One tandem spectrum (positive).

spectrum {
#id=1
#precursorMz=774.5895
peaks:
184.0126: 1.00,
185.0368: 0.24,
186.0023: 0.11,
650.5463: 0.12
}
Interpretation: Best ion formula, uncertain: C43H83NO8P+. RT 19.4 min.

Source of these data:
Organism: Homo sapiens
Run details: extract: modified Folch chloroform/methanol; material: plasma; method: LC-MS positive mode, Orbitrap Velos, CSH column
Study: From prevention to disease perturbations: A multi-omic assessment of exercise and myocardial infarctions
